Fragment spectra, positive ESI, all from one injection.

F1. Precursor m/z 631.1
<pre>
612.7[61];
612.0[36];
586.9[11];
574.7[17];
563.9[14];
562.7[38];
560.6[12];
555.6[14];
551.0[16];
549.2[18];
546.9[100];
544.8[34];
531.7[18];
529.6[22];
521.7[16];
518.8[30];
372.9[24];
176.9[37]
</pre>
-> Reads as inorganic or metal-containing ion. (p = 0.65).

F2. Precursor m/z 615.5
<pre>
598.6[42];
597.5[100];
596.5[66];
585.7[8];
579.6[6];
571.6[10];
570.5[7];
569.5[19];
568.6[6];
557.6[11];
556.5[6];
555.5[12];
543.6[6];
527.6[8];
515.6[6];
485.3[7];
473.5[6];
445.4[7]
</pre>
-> Reads as inorganic or metal-containing ion. (p = 0.65).

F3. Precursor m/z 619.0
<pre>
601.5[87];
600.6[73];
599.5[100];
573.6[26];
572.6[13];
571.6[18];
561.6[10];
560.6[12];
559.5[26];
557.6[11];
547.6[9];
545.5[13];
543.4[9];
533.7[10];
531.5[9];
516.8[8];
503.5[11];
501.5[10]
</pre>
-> Reads as inorganic or metal-containing ion. (p = 0.65).

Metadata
Source: Bacillus
Acquired on: LTQ FT
Study design: Bacterial colonies of many Bacillus and Pseudomonas strains were analysed by nanoDESI MS/MS to build a molecular network of their metabolites. The design compares strains across two genera without treatments.
Run details: material: bacterial colony; method: nanoDESI LTQ FT
Dataset: MS/MS networking guided analysis of molecule and gene cluster families - Figure 1
Accession: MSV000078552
